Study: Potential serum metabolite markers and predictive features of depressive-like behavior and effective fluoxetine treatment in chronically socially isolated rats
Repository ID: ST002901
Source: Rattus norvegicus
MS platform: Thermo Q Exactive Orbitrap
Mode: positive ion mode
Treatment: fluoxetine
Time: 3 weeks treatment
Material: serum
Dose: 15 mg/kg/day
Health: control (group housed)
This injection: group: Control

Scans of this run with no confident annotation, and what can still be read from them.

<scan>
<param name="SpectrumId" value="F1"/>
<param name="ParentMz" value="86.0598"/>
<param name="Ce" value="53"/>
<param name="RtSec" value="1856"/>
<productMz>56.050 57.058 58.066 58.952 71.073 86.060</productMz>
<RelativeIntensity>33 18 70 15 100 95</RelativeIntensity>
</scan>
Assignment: C4H8NO+; most likely C4H7NO as [M+H]+. No structure assigned. Estimated probability 0.88. The spectrum may be mixed.
Peak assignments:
56.050 C3H6N+ (CH2O lost)
58.066 C3H8N+ (CO lost)
86.060 C4H8NO+ precursor
Possible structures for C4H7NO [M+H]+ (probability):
2-Pyrrolidinone, OC1=NCCC1 (0.13)
1-(aziridin-1-yl)ethanone, CC(=O)N1CC1 (0.04)
something else (0.83)

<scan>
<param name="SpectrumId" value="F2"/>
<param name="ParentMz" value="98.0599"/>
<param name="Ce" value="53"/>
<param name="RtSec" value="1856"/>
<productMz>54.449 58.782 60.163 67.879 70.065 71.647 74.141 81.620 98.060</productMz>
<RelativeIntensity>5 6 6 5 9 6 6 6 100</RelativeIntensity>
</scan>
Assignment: Ion formula C5H8NO+; adduct and structure open. A better scan would help confirm this.

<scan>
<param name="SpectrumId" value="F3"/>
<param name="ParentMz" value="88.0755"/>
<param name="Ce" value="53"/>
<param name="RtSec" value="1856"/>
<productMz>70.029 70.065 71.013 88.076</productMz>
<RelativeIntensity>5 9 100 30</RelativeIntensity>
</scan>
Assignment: Ion formula C4H10NO+; adduct and structure open. A better scan would help confirm this. Much of the strong signal is not assigned to this ion. The spectrum may be mixed.

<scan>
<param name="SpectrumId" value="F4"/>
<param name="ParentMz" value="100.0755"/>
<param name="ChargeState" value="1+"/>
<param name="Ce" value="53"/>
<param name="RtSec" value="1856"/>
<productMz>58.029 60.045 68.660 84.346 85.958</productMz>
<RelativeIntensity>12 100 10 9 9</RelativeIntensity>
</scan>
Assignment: Ion formula C5H10NO+; adduct and structure open. Estimated probability 0.98.
Peak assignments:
58.029 C2H4NO+ (C3H6 lost)
60.045 C2H6NO+ (C3H4 lost)
Possible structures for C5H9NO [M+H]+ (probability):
alpha-Valerolactam, CCCC1NC1=O (0.12)
3-propan-2-ylaziridin-2-one, CC(C)C1NC1=O (0.04)
something else (0.84)

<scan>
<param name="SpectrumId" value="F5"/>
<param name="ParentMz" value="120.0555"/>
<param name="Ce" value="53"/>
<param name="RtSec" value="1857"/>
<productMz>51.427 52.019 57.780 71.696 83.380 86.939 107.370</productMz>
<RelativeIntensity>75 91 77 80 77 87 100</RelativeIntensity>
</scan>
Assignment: Ion formula probably C6H6N3+. A better scan would help confirm this. Much of the strong signal is not assigned to this ion.

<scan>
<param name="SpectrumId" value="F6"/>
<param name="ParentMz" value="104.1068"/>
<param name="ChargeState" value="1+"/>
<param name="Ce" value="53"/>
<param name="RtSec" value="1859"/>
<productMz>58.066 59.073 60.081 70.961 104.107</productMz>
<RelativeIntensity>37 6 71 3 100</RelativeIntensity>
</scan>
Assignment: [M]+ of C5H14NO; best candidate, uncertain: Choline, C[N+](C)(C)CCO. Class: Organonitrogen compounds. Estimated probability 0.67.
Peak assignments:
58.066 C3H8N+ (C2H6O lost)
60.081 C3H10N+ (C2H4O lost)
104.107 C5H14NO+ precursor
Possible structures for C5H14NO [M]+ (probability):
Choline, C[N+](C)(C)CCO (0.67)
something else (0.33)

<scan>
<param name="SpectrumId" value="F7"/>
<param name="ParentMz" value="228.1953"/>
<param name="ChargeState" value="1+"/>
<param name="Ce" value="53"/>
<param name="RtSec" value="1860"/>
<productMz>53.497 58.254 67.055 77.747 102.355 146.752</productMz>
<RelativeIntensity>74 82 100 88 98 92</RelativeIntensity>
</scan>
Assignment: Ion formula C13H26NO2+; adduct and structure open. A better scan would help confirm this. Much of the strong signal is not assigned to this ion.

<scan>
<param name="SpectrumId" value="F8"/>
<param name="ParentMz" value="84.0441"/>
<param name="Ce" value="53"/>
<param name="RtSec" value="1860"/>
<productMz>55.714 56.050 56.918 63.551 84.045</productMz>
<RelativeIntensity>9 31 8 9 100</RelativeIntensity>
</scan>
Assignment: C4H6NO+; most likely C4H5NO as [M+H]+. No structure assigned. Estimated probability 0.86. The spectrum may be mixed.
Peak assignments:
56.050 C3H6N+ (CO lost)
84.045 C4H6NO+ precursor

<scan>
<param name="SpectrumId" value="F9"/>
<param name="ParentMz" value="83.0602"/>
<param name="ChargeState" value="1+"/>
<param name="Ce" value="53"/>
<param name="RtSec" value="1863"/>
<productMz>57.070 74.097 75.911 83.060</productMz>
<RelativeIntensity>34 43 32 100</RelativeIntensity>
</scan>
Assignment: Ion formula probably C4H7N2+. Much of the strong signal is not assigned to this ion.

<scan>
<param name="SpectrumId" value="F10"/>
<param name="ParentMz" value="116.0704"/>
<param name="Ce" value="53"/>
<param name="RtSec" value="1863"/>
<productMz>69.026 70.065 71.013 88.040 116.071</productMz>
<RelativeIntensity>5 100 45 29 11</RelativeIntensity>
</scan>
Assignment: [M+H]+ of C5H9NO2; best candidate, uncertain: Proline, O=C(O)C1CCCN1. Class: Carboxylic acids and derivatives. Estimated probability 0.59.
Peak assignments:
70.065 C4H8N+ (CH2O2 lost)
71.013 C3H3O2+ (C2H7N lost)
88.040 C3H6NO2+ (C2H4 lost)
116.071 C5H10NO2+ precursor
Possible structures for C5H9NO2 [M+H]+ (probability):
Proline, O=C(O)C1CCCN1 (0.59)
something else (0.41)

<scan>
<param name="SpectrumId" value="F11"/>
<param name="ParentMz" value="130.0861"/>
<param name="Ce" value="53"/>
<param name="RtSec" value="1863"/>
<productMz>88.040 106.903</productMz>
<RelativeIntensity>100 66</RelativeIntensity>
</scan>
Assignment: C6H12NO2+; most likely C6H11NO2 as [M+H]+. No structure assigned. A better scan would help confirm this. Estimated probability 0.89.
Peak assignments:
88.040 C3H6NO2+ (C3H6 lost)
Possible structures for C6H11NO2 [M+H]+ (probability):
CC(C)NC(=O)C=CO (in silico) (0.08)
3-propoxyprop-2-enamide, CCCOC=CC(N)=O (0.03)
3-hydroxy-N-propylprop-2-enamide, CCCNC(=O)C=CO (0.03)
something else (0.86)

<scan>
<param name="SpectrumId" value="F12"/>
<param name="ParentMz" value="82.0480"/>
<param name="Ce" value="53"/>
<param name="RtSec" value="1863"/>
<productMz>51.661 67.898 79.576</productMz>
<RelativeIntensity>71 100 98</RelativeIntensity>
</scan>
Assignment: Ion formula C4H5N2+; adduct and structure open. The selected precursor is its M+1 isotope peak.

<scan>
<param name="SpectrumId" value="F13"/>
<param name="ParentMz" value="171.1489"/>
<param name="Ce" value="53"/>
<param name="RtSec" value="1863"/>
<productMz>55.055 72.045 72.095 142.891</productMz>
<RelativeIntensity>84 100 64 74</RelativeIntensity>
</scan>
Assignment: C9H19N2O+; most likely C9H18N2O as [M+H]+. No structure assigned. Estimated probability 0.71.
Peak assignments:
55.055 C4H7+ (C5H12N2O lost)
72.045 C3H6NO+ (C6H13N lost)
Possible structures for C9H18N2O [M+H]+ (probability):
3-Cyclohexyl-1,1-dimethylurea, CN(C)C(=O)NC1CCCCC1 (0.25)
something else (0.75)

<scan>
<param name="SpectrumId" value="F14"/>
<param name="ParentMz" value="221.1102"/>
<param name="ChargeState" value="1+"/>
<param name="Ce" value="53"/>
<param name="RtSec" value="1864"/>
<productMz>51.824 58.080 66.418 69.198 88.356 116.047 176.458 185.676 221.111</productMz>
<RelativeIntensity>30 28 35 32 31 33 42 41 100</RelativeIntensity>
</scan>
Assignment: Ion formula C12H17N2S+; adduct and structure open. A better scan would help confirm this. Much of the strong signal is not assigned to this ion.

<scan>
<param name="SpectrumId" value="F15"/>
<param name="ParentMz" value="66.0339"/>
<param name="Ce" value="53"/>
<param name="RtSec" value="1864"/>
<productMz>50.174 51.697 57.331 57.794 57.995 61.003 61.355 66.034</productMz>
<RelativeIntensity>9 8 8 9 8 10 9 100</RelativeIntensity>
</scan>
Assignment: Ion formula probably C4H4N+. Another ion of the same compound would help confirm this.
